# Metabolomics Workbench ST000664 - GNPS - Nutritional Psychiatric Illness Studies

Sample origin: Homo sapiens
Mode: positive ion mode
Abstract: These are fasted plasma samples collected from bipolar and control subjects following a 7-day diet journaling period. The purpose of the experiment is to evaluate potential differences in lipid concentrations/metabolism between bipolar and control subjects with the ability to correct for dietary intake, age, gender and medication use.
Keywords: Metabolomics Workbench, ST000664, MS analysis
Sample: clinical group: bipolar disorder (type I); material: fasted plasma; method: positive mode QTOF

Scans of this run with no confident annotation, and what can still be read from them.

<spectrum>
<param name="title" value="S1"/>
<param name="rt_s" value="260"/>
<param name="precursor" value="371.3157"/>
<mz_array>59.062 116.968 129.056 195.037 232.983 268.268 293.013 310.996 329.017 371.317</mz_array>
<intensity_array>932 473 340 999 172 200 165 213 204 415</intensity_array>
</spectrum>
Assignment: Ion formula C22H43O4+; adduct and structure open. This scan alone may not settle the call. Some main peaks are unassigned, so the spectrum may be mixed.

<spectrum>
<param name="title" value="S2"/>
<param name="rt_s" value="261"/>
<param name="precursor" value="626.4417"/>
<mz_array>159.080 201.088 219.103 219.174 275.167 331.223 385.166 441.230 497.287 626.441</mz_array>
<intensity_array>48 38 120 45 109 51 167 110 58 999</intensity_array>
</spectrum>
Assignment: Best ion formula, uncertain: C38H60NO6+. (p = 0.83).
Fragment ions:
159.080 C11H11O+
219.103 C13H15O3+
219.174 C15H23O+
385.166 C22H25O6+
441.230 C26H33O6+
497.287 C30H41O6+
626.441 precursor

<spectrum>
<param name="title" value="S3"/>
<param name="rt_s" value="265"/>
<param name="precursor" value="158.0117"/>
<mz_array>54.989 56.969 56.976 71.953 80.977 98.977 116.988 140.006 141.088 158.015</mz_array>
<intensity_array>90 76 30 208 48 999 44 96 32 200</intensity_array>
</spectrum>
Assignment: Reads as inorganic or metal-containing ion. (p = 0.80)

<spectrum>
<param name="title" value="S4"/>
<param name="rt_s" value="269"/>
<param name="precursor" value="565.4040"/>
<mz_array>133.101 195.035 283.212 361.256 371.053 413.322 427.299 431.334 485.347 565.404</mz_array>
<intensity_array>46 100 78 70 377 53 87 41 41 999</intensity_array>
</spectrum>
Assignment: Best ion formula, uncertain: C40H53O2+.

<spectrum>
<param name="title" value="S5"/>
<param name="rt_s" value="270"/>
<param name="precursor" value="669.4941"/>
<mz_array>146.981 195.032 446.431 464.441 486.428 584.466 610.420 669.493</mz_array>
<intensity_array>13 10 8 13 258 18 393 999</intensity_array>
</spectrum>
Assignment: A weak lead: SM 30:1;O2, C35H71N2O6P, [M+Na]+. (p = 0.53).
Fragment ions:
610.420 C32H62NNaO6P+ (C3H9N lost)
669.493 precursor

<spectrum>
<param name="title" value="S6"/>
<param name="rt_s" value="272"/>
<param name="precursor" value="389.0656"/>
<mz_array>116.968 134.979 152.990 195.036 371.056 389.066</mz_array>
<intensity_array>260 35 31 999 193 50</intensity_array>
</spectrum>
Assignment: Possibly a dimer of the ion at 195.036. Neutral losses: H2O to 371.056. Formula: undetermined. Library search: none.

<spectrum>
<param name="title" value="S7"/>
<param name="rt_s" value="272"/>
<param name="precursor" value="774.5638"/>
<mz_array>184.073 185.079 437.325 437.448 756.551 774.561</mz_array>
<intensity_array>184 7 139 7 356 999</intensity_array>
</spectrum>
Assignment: Probably PC 34:2;O, C42H80NO9P, as [M+H]+. (p = 0.73).
Fragment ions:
184.073 C5H15NO4P+
437.325 C26H45O5+
756.551 C42H79NO8P+ (H2O lost)
774.561 precursor

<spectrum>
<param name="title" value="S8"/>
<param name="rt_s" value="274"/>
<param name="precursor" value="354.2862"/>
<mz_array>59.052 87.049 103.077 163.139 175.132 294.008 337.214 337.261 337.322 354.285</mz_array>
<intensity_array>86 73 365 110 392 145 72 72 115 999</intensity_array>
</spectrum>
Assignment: Best ion formula, uncertain: C17H40NO6+. This scan alone may not settle the call.

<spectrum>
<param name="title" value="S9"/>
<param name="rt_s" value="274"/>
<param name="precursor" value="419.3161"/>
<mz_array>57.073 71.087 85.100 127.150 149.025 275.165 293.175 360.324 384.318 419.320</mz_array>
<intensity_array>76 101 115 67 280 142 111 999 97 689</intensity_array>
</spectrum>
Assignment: Ion formula C26H43O4+; adduct and structure open. This scan alone may not settle the call. Some main peaks are unassigned, so the spectrum may be mixed.

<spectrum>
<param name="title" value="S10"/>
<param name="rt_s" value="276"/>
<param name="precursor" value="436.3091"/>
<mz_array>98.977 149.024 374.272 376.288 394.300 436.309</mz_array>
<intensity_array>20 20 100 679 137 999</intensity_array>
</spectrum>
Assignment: Neutral losses: C2H2O to 394.300, C2H4O2 to 376.288. Tentative formulas, best first: C22H46NO5S+ (score 0.47, explains 78%). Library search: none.

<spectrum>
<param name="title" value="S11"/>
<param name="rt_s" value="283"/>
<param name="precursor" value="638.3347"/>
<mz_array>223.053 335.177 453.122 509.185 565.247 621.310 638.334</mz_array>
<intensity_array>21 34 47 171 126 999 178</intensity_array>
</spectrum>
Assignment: Best ion formula, uncertain: C33H54NO7P2+. (p = 0.59).
Candidates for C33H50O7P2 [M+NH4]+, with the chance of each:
0.39 CC(C)(C)c1ccc(OP2OCC3(CO2)COP(=O)(Oc2ccc(C(C)(C)C)cc2C(C)(C)C)OC3)c(C(C)(C)C)c1
0.61 none of these
Fragment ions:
453.122 C21H27O7P2+
509.185 C25H35O7P2+
565.247 C29H43O7P2+ (C4H11N lost)
621.310 C33H51O7P2+ (NH3 lost)
638.334 precursor

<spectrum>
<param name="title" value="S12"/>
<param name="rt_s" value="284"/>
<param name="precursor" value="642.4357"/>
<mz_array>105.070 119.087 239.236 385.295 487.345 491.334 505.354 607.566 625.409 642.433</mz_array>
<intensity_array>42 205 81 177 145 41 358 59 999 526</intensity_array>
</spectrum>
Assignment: Neutral losses: NH3 to 625.409. Tentative formulas, best first: C38H60NO7+ (score 0.63, explains 80%). If C38H60NO7+: fragment formulas: 625.409 C38H57O7+, 505.354 C30H49O6+, 491.334 C29H47O6+, 487.345 C30H47O5+, 385.295 C22H41O5+, 239.236 C16H31O+, 119.087 C9H11+, 105.070 C8H9+. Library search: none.

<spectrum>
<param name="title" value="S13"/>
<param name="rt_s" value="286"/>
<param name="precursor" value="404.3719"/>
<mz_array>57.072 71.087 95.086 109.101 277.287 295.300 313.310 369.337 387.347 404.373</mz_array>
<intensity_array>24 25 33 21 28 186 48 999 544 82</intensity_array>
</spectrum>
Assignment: A weak lead: MG 20:0, C23H46O4, [M+NH4]+. (p = 0.52).
Fragment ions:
295.300 C20H39O+
313.310 C20H41O2+ (C3H9NO2 lost)
369.337 C23H45O3+ (H2O + NH3 lost)
387.347 C23H47O4+ (NH3 lost)
404.373 precursor

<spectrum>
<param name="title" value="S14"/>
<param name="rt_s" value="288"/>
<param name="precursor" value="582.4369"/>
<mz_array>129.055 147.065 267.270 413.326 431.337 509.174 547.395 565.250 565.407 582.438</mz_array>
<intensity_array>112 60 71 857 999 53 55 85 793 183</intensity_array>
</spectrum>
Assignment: Best ion formula, uncertain: C33H60NO7+. (p = 0.64).
Fragment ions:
129.055 C6H9O3+
147.065 C6H11O4+
267.270 C18H35O+
413.326 C24H45O5+
431.337 C24H47O6+
565.407 C33H57O7+ (NH3 lost)
582.438 precursor

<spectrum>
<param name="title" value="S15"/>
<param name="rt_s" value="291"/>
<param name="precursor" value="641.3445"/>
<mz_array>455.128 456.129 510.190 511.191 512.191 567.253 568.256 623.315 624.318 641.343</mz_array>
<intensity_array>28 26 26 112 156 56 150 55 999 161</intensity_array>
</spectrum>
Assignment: Neutral losses: NH3 to 624.318. Tentative formulas, best first: C35H49N2O9+ (score 0.13, explains 84%). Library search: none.

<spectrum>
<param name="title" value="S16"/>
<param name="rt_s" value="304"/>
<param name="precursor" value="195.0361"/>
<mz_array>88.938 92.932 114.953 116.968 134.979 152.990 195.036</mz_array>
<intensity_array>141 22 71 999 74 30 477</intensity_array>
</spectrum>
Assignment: Reads as inorganic or metal-containing ion. (p = 0.80)

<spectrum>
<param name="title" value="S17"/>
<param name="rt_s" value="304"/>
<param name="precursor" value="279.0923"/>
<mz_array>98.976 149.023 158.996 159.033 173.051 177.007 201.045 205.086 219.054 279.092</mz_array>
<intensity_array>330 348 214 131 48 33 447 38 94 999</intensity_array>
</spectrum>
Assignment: Triphenylphosphine oxide, O=P(c1ccccc1)(c1ccccc1)c1ccccc1 or a close isomer (C18H15OP, [M+H]+).

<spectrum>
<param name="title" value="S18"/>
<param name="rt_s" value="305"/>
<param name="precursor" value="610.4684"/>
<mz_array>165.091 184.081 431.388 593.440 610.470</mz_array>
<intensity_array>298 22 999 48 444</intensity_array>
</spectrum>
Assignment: [M+NH4]+ of C35H60O7; a weak lead is Cc1c(C)c2c(c(C)c1OC1OC(CO)C(O)C(O)C1O)CCC(C)(CCCC(C)CCCC(C)CCCC(C)C)O2 or something close to it. (p = 0.68).
Candidates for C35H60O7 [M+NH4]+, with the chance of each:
0.68 Cc1c(C)c2c(c(C)c1OC1OC(CO)C(O)C(O)C1O)CCC(C)(CCCC(C)CCCC(C)CCCC(C)C)O2
0.05 Cc1c(C)c2c(c(C)c1OC1OC(C(O)CO)C(O)C1O)CCC(C)(CCCC(C)CCCC(C)CCCC(C)C)O2
0.27 none of these
Fragment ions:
165.091 C10H13O2+
431.388 C29H51O2+
593.440 C35H61O7+ (NH3 lost)
610.470 precursor

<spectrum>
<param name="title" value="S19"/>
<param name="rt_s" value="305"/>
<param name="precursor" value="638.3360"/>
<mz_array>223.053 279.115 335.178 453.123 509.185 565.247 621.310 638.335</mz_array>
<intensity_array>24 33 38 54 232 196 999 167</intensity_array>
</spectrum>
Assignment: Best ion formula, uncertain: C33H54NO7P2+. (p = 0.59).
Candidates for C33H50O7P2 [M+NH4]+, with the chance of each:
0.39 CC(C)(C)c1ccc(OP2OCC3(CO2)COP(=O)(Oc2ccc(C(C)(C)C)cc2C(C)(C)C)OC3)c(C(C)(C)C)c1
0.61 none of these
Fragment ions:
453.123 C21H27O7P2+
509.185 C25H35O7P2+
565.247 C29H43O7P2+ (C4H11N lost)
621.310 C33H51O7P2+ (NH3 lost)
638.335 precursor

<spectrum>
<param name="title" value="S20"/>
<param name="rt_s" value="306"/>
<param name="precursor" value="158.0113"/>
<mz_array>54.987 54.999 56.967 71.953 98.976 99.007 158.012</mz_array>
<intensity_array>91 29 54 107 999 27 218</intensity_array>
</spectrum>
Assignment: Reads as inorganic or metal-containing ion. (p = 0.80)

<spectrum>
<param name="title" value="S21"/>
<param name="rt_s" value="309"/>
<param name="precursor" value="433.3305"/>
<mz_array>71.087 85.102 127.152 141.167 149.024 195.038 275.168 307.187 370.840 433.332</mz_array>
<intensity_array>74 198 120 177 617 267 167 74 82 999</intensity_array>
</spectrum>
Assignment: Ion formula C27H45O4+; adduct and structure open. This scan alone may not settle the call.

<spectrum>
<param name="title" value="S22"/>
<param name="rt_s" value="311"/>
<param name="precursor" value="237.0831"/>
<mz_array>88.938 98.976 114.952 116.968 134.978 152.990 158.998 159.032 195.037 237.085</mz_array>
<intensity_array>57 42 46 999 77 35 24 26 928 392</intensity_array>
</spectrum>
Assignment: Probably not a sample metabolite as such: calcium adduct ion, CaC8H21O3S+. (p = 0.93)

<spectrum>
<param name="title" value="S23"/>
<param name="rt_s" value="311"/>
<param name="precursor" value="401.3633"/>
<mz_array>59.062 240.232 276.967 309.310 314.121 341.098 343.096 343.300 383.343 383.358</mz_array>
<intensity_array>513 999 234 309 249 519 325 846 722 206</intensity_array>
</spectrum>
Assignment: Best ion formula, uncertain: C24H49O4+. This scan alone may not settle the call.

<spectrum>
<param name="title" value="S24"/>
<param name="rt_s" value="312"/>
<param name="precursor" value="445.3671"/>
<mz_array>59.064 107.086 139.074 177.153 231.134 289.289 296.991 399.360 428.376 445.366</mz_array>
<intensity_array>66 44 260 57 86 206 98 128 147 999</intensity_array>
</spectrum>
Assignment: Ion formula C29H49O3+; adduct and structure open. This scan alone may not settle the call.

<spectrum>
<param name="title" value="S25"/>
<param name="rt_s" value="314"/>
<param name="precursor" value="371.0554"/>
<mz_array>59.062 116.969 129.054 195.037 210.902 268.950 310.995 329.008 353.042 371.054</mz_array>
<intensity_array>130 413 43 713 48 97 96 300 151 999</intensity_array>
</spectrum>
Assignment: Reads as metal adduct ion. This scan alone may not settle the call. (p = 0.75)

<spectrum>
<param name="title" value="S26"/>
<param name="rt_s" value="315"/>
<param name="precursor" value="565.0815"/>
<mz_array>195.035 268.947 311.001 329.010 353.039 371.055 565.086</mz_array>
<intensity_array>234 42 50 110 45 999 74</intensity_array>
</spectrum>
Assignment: Tentative formulas, best first: C16H27N2O16P2+ (score 0.35, explains 100%). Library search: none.

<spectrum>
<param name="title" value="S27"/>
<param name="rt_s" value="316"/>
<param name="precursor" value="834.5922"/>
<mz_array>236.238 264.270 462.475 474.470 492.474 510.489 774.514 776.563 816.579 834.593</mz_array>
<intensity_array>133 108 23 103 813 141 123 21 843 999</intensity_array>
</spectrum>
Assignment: A weak lead: Hex2Cer 32:1;O2, C44H83NO13, [M+H]+. (p = 0.57).
Fragment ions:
236.238 C16H30N+
264.270 C18H34N+
474.470 C32H60NO+
510.489 C32H64NO3+
816.579 C44H82NO12+ (H2O lost)
834.593 precursor

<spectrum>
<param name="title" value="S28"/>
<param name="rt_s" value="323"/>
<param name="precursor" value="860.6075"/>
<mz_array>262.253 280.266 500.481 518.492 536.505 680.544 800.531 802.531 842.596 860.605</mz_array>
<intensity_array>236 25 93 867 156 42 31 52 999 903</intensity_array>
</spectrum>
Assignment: A weak lead: Hex2Cer 34:2;O2, C46H85NO13, [M+H]+. (p = 0.82).
Fragment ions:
262.253 C18H32N+
518.492 C34H64NO2+
536.505 C34H66NO3+
680.544 C40H74NO7+
802.531 C42H76NO13+ (C4H10 lost)
842.596 C46H84NO12+ (H2O lost)
860.605 precursor

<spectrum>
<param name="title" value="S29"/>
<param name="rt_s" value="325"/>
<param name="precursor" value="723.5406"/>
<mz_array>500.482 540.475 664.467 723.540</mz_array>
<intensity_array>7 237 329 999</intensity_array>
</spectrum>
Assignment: A weak lead: SM 34:2;O2, C39H77N2O6P, [M+Na]+. (p = 0.55).
Fragment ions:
664.467 C36H68NNaO6P+ (C3H9N lost)
723.540 precursor

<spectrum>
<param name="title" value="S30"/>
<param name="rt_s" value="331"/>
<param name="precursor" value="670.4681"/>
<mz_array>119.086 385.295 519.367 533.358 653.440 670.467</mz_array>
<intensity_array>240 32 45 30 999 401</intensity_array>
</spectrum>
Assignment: Ion C40H64NO7+, likely [M+NH4]+ of C40H60O7; structure open. (p = 0.79).
Candidates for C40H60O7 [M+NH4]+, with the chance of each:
0.30 CCCCCCCCCCCCCCCCCC(=O)OCC(O)C1OC(c2ccc(C)cc2)OC2COC(c3ccc(C)cc3)OC21
0.03 CCCCCCCCCCCCCCCCCC(=O)OCC(O)C1OC(c2ccc(C)c(C)c2)OC2COC(c3ccccc3)OC21 (in silico)
0.03 CCCCCCCCCCCCCCCC(=O)OCC(O)C1OC(c2ccc(CC)cc2)OC2COC(c3ccc(CC)cc3)OC21 (in silico)
0.64 none of these
Fragment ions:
119.086 C9H11+
519.367 C31H51O6+
653.440 C40H61O7+ (NH3 lost)
670.467 precursor

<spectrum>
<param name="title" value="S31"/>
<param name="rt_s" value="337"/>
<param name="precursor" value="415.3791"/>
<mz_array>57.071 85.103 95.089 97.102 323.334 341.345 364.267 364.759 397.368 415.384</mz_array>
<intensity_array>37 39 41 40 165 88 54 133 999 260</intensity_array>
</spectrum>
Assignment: A weak lead: MG 22:0, C25H50O4, [M+H]+. (p = 0.63).
Fragment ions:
323.334 C22H43O+ (C3H8O3 lost)
341.345 C22H45O2+ (C3H6O2 lost)
397.368 C25H49O3+ (H2O lost)
415.384 precursor

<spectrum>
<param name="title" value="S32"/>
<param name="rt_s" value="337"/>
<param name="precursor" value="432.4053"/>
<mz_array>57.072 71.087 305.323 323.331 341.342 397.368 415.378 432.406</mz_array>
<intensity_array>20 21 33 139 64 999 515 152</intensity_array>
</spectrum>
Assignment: A weak lead: MG 22:0, C25H50O4, [M+NH4]+. (p = 0.66).
Fragment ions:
323.331 C22H43O+
341.342 C22H45O2+ (C3H9NO2 lost)
397.368 C25H49O3+ (H2O + NH3 lost)
415.378 C25H51O4+ (NH3 lost)
432.406 precursor

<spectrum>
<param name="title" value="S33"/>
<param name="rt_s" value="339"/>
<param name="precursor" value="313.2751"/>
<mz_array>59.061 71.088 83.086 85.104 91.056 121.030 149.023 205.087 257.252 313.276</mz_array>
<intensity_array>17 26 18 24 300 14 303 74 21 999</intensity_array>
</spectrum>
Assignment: Best ion formula, uncertain: C19H37O3+. May be an in-source fragment.

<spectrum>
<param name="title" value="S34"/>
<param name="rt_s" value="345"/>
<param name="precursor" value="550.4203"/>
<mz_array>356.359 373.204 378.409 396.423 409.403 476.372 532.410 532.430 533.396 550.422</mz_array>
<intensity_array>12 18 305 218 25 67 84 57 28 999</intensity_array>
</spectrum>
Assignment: Ion C29H61NO6P+, likely [M+H]+ of C29H60NO6P; structure open. This scan alone may not settle the call. (p = 0.71).
Fragment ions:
378.409 C26H52N+
396.423 C26H54NO+
409.403 C27H53O2+
532.410 C29H59NO5P+ (H2O lost)
533.396 C29H58O6P+ (NH3 lost)
550.422 precursor
